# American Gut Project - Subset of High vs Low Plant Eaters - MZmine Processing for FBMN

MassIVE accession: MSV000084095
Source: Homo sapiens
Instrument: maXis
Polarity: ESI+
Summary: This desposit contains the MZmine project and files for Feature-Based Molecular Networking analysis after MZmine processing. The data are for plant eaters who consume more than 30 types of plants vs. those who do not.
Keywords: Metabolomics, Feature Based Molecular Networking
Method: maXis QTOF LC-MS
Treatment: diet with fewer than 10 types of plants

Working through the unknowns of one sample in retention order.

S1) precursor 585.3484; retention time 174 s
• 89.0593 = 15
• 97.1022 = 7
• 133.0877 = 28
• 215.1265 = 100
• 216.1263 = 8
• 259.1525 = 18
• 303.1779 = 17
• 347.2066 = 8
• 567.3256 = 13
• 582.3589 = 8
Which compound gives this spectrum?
C27H53O13+; most likely C27H52O13 as [M+H]+. No structure assigned. This scan alone may not settle the call.
Structure candidates for C27H52O13 [M+H]+, most likely first: O=C(O)CCCCCCCC(=O)OCCOCCOCCOCCOCCOCCOCCOCCOCCO (in silico) 7%; C#CCOCCOCCOCCOCCOCCOCCOCCOCCOCCOCCOCCOCCO 5%; something else 88%

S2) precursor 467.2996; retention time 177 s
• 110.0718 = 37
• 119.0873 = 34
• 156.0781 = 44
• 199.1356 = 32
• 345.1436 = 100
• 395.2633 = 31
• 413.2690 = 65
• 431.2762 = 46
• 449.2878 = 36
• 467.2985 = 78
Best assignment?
Ion formula probably C26H43O7+. Some main peaks are unassigned, so the spectrum may be mixed.

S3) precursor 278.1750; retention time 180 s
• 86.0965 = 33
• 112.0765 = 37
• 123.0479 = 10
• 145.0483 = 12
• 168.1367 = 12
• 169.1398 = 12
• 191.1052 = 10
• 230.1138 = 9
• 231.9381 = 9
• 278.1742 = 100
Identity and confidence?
Ion formula probably C16H24NO3+.

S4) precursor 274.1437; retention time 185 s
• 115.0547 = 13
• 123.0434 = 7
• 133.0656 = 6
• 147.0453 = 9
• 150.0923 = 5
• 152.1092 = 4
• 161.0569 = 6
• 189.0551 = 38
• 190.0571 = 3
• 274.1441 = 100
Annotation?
The ion is C16H20NO3+. This scan alone may not settle the call.

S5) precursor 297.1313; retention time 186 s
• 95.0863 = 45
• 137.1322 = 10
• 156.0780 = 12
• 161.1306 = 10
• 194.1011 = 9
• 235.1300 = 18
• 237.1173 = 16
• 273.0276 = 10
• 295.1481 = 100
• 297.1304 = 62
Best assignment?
Ion formula probably C13H22NaO6+. This scan alone may not settle the call.

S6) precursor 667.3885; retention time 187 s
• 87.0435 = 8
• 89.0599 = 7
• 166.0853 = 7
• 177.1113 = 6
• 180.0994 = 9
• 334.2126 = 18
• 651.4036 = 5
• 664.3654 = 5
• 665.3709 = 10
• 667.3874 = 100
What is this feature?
By mass alone: 89.0599 C4H9O2+, 87.0435 C4H7O2+.

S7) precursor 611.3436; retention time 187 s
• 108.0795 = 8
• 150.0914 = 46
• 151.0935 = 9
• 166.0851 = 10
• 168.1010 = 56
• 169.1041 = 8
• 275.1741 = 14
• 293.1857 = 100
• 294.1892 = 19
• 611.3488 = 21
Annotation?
C33H47N4O7+; most likely C33H46N4O7 as [M+H]+. No structure assigned.

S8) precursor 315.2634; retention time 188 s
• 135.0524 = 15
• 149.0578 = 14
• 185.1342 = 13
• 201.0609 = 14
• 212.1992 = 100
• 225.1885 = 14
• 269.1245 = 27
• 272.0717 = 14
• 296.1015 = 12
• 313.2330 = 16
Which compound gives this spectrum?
Not annotated.

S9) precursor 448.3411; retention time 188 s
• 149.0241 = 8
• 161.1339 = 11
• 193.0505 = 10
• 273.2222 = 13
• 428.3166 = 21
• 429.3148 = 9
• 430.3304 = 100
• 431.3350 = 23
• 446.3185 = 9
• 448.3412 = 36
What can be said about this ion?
The ion is C27H46NO4+. This scan alone may not settle the call.

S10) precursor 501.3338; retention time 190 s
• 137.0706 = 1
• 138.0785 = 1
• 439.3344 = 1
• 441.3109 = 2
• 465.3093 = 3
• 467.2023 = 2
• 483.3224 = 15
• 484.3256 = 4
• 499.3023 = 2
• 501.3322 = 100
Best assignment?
Assigned ions: 483.3224 C32H44NaO2+, 441.3109 C30H42NaO+. Ion formula probably C32H46NaO3+.

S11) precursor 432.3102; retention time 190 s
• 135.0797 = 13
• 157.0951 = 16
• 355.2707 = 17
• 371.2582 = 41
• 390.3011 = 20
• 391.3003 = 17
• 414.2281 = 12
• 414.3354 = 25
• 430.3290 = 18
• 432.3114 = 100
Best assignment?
Peaks explained: 371.2582 C24H35O3+, 135.0797 C9H11O+. The ion is C26H42NO4+.

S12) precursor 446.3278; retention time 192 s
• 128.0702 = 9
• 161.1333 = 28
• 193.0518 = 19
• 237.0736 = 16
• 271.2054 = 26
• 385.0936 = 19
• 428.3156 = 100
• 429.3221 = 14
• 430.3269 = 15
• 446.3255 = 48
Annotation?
Ion formula probably C27H44NO4+. This scan alone may not settle the call.

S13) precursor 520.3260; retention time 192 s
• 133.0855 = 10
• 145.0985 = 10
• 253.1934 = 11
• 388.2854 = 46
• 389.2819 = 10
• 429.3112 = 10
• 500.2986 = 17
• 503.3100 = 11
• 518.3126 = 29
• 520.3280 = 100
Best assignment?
Main product ions: 389.2819 C28H37O+, 253.1934 C19H25+. Ion formula probably C29H46NO7+.

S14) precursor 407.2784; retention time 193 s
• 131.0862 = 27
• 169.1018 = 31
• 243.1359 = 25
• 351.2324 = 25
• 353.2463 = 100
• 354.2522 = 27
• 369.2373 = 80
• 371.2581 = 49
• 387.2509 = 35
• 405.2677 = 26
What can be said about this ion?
The ion is C24H39O5+.

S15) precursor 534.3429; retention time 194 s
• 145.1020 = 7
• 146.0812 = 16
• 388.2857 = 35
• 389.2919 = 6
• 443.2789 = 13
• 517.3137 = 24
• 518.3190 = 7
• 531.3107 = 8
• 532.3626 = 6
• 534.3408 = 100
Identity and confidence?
Precursor loses C3H9NO2 to 443.2789, C6H10O4 to 388.2857. By mass alone: 146.0812 C6H12NO3+.

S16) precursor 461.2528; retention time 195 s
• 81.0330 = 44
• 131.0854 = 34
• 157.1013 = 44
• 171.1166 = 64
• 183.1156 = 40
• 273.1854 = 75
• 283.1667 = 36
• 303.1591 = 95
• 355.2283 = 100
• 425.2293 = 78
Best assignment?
Assigned ions: 303.1591 C18H23O4+, 171.1166 C13H15+, 157.1013 C12H13+. Ion formula probably C26H37O7+.

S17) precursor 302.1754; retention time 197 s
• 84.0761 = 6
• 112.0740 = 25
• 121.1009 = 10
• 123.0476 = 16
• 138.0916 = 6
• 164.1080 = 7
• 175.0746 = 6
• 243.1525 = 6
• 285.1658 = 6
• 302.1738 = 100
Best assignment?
The ion is C18H24NO3+. This scan alone may not settle the call.

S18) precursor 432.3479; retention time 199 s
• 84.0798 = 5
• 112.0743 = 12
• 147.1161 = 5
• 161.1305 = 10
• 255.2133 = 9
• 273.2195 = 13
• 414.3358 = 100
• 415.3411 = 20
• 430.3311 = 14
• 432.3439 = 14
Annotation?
The ion is C27H46NO3+. This scan alone may not settle the call.

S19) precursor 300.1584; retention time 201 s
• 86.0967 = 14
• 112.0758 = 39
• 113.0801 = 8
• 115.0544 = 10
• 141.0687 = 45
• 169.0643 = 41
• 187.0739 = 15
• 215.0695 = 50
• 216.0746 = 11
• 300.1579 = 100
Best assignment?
[M+H]+ of C18H21NO3; best candidate, uncertain: O=C(C=CC=CC=Cc1ccc(O)c(O)c1)N1CCCCC1.
Structure candidates for C18H21NO3 [M+H]+, most likely first: O=C(C=CC=CC=Cc1ccc(O)c(O)c1)N1CCCCC1 52%; something else 48%

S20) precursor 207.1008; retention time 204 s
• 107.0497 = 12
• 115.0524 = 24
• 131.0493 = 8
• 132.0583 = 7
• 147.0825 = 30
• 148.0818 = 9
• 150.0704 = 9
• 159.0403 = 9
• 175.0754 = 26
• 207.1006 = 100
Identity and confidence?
Ion formula probably C12H15O3+. This scan alone may not settle the call.

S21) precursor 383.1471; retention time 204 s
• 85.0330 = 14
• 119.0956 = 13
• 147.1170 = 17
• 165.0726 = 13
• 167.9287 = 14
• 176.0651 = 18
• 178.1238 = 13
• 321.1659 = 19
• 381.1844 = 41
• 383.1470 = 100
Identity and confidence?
Unknown.

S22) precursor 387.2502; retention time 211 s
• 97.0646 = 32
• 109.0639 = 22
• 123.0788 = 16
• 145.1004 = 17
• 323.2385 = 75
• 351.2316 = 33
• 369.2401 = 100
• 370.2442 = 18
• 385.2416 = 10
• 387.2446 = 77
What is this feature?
Precursor loses H2O to 369.2401. By mass alone: 145.1004 C11H13+, 97.0646 C6H9O+.

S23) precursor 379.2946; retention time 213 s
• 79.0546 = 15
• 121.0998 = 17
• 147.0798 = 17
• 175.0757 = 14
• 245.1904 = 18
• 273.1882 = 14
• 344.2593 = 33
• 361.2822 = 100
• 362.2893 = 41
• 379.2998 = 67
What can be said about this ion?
By mass alone: 79.0546 C6H7+.

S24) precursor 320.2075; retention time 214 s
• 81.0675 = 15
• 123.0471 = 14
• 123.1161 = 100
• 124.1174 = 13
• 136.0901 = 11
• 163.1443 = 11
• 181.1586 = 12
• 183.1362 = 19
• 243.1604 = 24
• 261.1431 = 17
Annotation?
Ion formula probably C15H30NO6+. This scan alone may not settle the call.

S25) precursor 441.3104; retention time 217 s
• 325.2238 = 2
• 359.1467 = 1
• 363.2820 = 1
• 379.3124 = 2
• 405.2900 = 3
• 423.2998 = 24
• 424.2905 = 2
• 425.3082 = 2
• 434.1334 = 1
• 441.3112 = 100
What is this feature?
Fragments: 423.2998 C27H39N2O2+, 405.2900 C27H37N2O+. Ion formula probably C27H41N2O3+.

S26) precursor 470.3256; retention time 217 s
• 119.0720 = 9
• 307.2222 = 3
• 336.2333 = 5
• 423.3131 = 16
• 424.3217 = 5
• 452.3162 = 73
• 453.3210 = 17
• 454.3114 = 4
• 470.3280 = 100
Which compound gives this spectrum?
Candidate ion formulas, none certain: C29H44NO4+ 0.93. Top candidate: [M+H]+ of C29H43NO4.

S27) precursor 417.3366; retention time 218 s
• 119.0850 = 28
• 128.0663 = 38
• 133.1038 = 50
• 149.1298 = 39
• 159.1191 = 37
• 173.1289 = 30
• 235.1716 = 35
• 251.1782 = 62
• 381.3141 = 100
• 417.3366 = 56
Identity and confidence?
Main product ions: 381.3141 C27H41O+, 119.0850 C9H11+. Ion formula probably C27H45O3+. Some main peaks are unassigned, so the spectrum may be mixed.

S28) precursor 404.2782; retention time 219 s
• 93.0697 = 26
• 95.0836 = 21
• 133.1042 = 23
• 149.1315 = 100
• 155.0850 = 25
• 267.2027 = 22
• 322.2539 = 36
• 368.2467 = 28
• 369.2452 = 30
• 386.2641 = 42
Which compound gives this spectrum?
Ion formula probably C24H38NO4+. The call may need more than this one scan.

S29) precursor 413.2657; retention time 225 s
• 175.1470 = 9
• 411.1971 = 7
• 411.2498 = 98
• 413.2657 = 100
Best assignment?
The ion is C24H38NaO4+. This ion alone may not settle the call.

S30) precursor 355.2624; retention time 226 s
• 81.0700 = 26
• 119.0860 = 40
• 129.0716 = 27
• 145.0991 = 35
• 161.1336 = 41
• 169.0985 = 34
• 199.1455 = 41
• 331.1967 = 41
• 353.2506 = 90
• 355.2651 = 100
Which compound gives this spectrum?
By mass alone: 81.0700 C6H9+.

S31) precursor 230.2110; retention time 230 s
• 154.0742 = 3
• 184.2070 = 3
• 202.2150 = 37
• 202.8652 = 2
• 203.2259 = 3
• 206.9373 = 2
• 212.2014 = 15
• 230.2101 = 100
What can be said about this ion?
C13H28NO2+; most likely C13H27NO2 as [M+H]+. No structure assigned. This scan alone may not settle the call.

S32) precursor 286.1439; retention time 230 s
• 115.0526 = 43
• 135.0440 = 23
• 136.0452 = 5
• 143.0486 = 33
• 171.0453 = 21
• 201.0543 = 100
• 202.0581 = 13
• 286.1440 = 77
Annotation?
The ion is C17H20NO3+. This scan alone may not settle the call.

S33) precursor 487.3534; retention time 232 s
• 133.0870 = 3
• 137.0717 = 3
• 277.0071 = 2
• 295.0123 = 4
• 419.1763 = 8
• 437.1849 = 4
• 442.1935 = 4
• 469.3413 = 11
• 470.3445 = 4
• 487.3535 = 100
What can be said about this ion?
Precursor loses H2O to 469.3413.

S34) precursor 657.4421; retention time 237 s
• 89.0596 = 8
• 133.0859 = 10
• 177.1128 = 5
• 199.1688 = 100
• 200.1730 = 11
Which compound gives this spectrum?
[M+H]+ of C32H64O13; a weak lead is CCCCCCCCCC(=O)OCCOCCOCCOCCOCCOCCOCCOCCOCCOCCOCCO or something close to it.
Structure candidates for C32H64O13 [M+H]+, most likely first: CCCCCCCCCC(=O)OCCOCCOCCOCCOCCOCCOCCOCCOCCOCCOCCO 47%; something else 53%
